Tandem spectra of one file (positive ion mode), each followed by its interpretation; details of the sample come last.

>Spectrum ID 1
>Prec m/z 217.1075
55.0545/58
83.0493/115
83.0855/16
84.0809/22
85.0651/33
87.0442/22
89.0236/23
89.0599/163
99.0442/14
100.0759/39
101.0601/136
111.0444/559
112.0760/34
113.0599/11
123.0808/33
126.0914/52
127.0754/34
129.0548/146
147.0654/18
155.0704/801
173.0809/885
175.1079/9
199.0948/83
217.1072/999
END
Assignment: [M+H]+ of C10H16O5; a weak lead is Lactone G (AA-DEG), O=C1CCCCC(=O)OCCOCCO1 or something close to it. Confidence 0.62. Eluted at 2.4 min.
Candidates for C10H16O5 [M+H]+, with the chance of each: Lactone G (AA-DEG), O=C1CCCCC(=O)OCCOCCO1 (31%); other (69%)
Assigned peaks: 55.0545: C4H7+; 83.0493: C5H7O+; 89.0599: C4H9O2+; 101.0601: C5H9O2+; 111.0444: C6H7O2+; 129.0548: C6H9O3+ loss of C4H8O2; 155.0704: C8H11O3+ loss of C2H6O2; 173.0809: C8H13O4+ loss of C2H4O; 217.1072: precursor

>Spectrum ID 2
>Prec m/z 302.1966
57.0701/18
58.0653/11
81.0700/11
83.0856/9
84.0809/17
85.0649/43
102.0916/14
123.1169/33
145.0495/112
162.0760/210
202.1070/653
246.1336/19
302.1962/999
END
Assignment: Likely CC1(C)CC(O)CC(C)(C)N1CCOC(=O)CCC(=O)O (C15H27NO5, [M+H]+). Confidence 0.73. Eluted at 2.4 min.
Candidates for C15H27NO5 [M+H]+, with the chance of each: CC1(C)CC(O)CC(C)(C)N1CCOC(=O)CCC(=O)O (73%); other (27%)
Assigned peaks: 85.0649: C5H9O+; 123.1169: C9H15+; 145.0495: C6H9O4+; 162.0760: C6H12NO4+; 202.1070: C9H16NO4+; 302.1962: precursor

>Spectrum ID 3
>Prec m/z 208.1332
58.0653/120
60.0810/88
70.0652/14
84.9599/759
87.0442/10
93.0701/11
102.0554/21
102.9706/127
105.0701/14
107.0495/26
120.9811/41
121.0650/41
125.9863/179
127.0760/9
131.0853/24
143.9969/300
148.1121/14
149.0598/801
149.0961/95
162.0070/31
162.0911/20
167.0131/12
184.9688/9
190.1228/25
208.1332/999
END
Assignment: Ion formula C12H18NO2+; adduct and structure open. A better scan would help confirm this. Eluted at 2.4 min.

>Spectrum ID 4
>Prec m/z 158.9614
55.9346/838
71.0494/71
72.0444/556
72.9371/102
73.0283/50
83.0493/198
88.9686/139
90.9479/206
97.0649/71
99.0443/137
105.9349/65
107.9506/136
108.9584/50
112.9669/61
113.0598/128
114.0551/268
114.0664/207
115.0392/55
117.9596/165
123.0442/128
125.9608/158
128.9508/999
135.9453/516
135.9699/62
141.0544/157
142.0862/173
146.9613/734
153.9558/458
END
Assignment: Likely iron adduct ion: FeC3H5NO3+. Confidence 0.97. Eluted at 2.4 min.

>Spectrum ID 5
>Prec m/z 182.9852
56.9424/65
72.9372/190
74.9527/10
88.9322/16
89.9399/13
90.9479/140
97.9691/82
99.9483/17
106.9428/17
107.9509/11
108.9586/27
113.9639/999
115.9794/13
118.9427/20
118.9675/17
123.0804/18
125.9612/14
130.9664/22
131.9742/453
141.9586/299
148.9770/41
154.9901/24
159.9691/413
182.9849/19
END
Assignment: Likely inorganic or metal-containing ion. Confidence 0.80. Eluted at 2.4 min.

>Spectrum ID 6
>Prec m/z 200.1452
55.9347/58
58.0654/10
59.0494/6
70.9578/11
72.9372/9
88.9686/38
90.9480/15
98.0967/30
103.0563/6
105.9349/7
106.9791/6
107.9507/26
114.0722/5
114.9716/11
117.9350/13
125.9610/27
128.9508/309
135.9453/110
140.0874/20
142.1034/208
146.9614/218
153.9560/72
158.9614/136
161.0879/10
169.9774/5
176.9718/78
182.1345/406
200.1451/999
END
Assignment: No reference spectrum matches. No confident formula. Precursor loses H2O to 182.1345. Small ions: 98.0967 C6H12N+. Eluted at 2.5 min.

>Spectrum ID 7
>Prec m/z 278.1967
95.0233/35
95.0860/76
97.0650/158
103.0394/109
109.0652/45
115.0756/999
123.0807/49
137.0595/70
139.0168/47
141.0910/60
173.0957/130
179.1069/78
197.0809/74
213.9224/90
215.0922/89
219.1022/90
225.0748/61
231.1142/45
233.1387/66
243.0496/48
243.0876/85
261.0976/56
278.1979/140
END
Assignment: Best ion formula, uncertain: C13H28NO5+. Confidence 0.63. Eluted at 2.5 min.
Assigned peaks: 95.0860: C7H11+; 97.0650: C6H9O+; 103.0394: C4H7O3+; 109.0652: C7H9O+; 115.0756: C6H11O2+; 123.0807: C8H11O+; 137.0595: C8H9O2+; 141.0910: C8H13O2+; 179.1069: C11H15O2+ loss of C2H13NO3; 233.1387: C11H21O5+ loss of C2H7N; 278.1979: precursor

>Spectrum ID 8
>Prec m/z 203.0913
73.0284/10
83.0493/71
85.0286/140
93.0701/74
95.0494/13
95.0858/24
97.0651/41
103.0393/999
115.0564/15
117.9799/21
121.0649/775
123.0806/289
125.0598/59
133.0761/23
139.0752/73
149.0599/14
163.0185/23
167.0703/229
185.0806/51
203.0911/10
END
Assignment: Ion formula C9H15O5+; adduct and structure open. A better scan would help confirm this. Confidence 0.92. Eluted at 2.5 min.
Assigned peaks: 83.0493: C5H7O+; 85.0286: C4H5O2+; 93.0701: C7H9+; 97.0651: C6H9O+; 103.0393: C4H7O3+; 121.0649: C8H9O+ loss of CH6O4; 123.0806: C8H11O+ loss of CH4O4; 125.0598: C7H9O2+ loss of C2H6O3; 139.0752: C8H11O2+ loss of CH2O2 + H2O; 167.0703: C9H11O3+ loss of 2 H2O; 185.0806: C9H13O4+ loss of H2O; 203.0911: precursor

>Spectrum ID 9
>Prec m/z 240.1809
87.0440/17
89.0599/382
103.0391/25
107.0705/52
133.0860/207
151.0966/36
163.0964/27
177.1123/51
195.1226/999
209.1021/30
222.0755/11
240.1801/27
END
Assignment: Likely 3,6,9,12-Tetraoxatetradecan-1-ol, CCOCCOCCOCCOCCO (C10H22O5, [M+NH4]+). Confidence 0.73. Eluted at 2.5 min.
Candidates for C10H22O5 [M+NH4]+, with the chance of each: 3,6,9,12-Tetraoxatetradecan-1-ol, CCOCCOCCOCCOCCO (73%); other (27%)
Assigned peaks: 89.0599: C4H9O2+; 107.0705: C4H11O3+; 177.1123: C8H17O4+ loss of C2H9NO; 195.1226: C8H19O5+ loss of C2H7N; 240.1801: precursor

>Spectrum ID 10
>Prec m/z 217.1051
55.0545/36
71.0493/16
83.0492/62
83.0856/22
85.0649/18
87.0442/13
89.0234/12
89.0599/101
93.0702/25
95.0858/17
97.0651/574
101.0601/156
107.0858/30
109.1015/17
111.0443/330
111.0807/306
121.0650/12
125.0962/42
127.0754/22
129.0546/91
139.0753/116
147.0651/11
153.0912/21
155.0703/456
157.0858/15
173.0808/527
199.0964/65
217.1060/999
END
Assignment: Best ion formula, uncertain: C9H14N4NaO+. This spectrum alone may not be enough to confirm it. Confidence 0.62. Eluted at 2.6 min.
Assigned peaks: 55.0545: C4H7+; 83.0492: C5H7O+; 93.0702: C7H9+; 97.0651: C6H9O+; 111.0807: C7H11O+; 129.0546: C7H8NNa+•; 139.0753: C6H9N3O+•; 173.0808: C7H10N4Na+ loss of C2H4O; 199.0964: C9H12N4Na+ loss of H2O; 217.1060: precursor

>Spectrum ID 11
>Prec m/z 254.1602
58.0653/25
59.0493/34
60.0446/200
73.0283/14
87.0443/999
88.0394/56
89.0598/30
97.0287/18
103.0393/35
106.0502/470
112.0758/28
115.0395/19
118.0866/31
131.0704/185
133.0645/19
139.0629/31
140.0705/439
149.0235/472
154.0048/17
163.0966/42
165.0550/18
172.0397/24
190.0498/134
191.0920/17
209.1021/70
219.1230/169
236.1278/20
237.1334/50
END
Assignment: Best ion formula, uncertain: C10H24NO6+. Confidence 0.81. Eluted at 2.6 min.
Assigned peaks: 60.0446: C2H6NO+; 87.0443: C4H7O2+; 88.0394: C3H6NO2+; 106.0502: C3H8NO3+; 131.0704: C6H11O3+; 140.0705: C7H10NO2+; 163.0966: C7H15O4+ loss of C3H9NO2; 209.1021: C8H17O6+ loss of C2H7N; 219.1230: C10H19O5+ loss of H2O + NH3; 237.1334: C10H21O6+ loss of NH3

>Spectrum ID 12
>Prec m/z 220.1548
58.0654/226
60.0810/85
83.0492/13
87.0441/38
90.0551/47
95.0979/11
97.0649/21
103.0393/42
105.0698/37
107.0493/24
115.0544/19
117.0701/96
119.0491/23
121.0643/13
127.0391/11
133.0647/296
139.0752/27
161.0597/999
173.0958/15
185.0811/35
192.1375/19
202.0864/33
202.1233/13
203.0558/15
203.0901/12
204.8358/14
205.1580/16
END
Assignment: Best ion formula, uncertain: C10H22NO4+. Eluted at 2.6 min.

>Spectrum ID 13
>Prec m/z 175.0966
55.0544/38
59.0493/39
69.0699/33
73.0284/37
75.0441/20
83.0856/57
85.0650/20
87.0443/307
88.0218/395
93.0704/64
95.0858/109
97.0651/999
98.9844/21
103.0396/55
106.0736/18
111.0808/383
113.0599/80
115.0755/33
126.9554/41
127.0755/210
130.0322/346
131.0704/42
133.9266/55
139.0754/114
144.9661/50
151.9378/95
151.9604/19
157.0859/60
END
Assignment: C8H15O4+; most likely C8H14O4 as [M+H]+. No structure assigned. Confidence 0.82. Eluted at 2.6 min.
Assigned peaks: 83.0856: C6H11+ loss of C2H4O4; 87.0443: C4H7O2+ loss of C4H8O2; 93.0704: C7H9+ loss of CH6O4; 95.0858: C7H11+ loss of CH4O4; 97.0651: C6H9O+ loss of C2H6O3; 103.0396: C4H7O3+ loss of C4H8O; 111.0808: C7H11O+ loss of CH2O2 + H2O; 113.0599: C6H9O2+ loss of C2H6O2; 127.0755: C7H11O2+ loss of CH4O2; 131.0704: C6H11O3+ loss of C2H4O; 139.0754: C8H11O2+ loss of 2 H2O; 157.0859: C8H13O3+ loss of H2O

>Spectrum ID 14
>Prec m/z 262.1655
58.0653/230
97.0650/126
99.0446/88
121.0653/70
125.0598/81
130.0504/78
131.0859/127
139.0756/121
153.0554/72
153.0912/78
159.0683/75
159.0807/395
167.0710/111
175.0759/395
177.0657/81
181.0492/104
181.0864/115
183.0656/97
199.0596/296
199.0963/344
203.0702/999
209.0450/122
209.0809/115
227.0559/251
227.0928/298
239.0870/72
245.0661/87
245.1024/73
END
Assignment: Best ion formula, uncertain: C12H24NO5+. A better scan would help confirm this. Eluted at 2.7 min.

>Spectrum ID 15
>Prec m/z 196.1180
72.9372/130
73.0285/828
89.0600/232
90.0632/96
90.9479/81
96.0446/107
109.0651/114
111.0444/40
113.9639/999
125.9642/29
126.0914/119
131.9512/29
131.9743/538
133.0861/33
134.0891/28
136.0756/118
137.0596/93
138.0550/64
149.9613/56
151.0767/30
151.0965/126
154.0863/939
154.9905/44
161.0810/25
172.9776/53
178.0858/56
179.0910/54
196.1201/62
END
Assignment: C7H18NO5+; most likely C7H14O5 as [M+NH4]+. No structure assigned. Some main peaks are unassigned, so the spectrum may be mixed. Eluted at 2.7 min.

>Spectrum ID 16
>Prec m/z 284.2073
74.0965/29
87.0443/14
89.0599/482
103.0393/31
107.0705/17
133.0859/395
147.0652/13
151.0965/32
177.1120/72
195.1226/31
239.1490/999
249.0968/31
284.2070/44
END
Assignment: [M+NH4]+ of C12H26O6; best candidate, uncertain: 3,6,9,12,15-Pentaoxaheptadecan-1-ol, CCOCCOCCOCCOCCOCCO. Confidence 0.54. Eluted at 2.7 min.
Candidates for C12H26O6 [M+NH4]+, with the chance of each: 3,6,9,12,15-Pentaoxaheptadecan-1-ol, CCOCCOCCOCCOCCOCCO (54%); other (46%)
Assigned peaks: 89.0599: C4H9O2+; 239.1490: C10H23O6+ loss of C2H7N; 284.2070: precursor

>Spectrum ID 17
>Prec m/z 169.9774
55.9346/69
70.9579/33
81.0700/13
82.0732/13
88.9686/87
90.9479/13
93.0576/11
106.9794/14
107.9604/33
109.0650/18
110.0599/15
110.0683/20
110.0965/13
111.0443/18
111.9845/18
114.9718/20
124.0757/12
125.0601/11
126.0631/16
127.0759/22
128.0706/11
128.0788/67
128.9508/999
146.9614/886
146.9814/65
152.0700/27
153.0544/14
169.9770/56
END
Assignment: Likely inorganic or metal-containing ion. Confidence 0.80. Eluted at 2.8 min.

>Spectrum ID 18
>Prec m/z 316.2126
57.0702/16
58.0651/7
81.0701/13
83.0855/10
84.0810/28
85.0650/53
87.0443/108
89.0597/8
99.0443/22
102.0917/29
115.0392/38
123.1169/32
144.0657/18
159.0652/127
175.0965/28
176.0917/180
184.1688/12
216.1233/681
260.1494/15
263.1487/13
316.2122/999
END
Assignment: [M+H]+ of C16H29NO5; best candidate, uncertain: COC(=O)CCC(=O)OCCN1C(C)(C)CC(O)CC1(C)C. Confidence 0.65. Eluted at 2.8 min.
Candidates for C16H29NO5 [M+H]+, with the chance of each: COC(=O)CCC(=O)OCCN1C(C)(C)CC(O)CC1(C)C (65%); C=C(CC(=O)OC)OOCCN1C(C)(C)CC(O)CC1(C)C (6%); COC(=O)CCC(=O)OCCN1C(C)(C)CCC(O)C1(C)C (3%); other (26%)
Assigned peaks: 84.0810: C5H10N+; 85.0650: C5H9O+; 87.0443: C4H7O2+; 102.0917: C5H12NO+; 115.0392: C5H7O3+; 123.1169: C9H15+; 159.0652: C7H11O4+; 175.0965: C8H15O4+; 176.0917: C7H14NO4+; 216.1233: C10H18NO4+; 316.2122: precursor

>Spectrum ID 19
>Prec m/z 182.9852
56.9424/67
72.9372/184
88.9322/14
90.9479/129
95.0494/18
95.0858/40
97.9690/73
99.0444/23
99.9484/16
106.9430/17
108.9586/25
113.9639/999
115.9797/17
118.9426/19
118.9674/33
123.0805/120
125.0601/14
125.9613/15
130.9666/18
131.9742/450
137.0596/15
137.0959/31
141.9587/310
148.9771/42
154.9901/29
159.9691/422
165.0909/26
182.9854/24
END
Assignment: Likely inorganic or metal-containing ion. Confidence 0.80. Eluted at 2.9 min.

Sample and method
Source given for the study: Cyanobacteria
MS platform: Q Exactive
Study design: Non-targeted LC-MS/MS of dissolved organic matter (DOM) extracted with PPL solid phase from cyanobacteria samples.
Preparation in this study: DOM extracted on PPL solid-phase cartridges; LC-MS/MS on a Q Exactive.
Extract: PPL solid phase extraction
Material: dissolved organic matter PPL extract
Project: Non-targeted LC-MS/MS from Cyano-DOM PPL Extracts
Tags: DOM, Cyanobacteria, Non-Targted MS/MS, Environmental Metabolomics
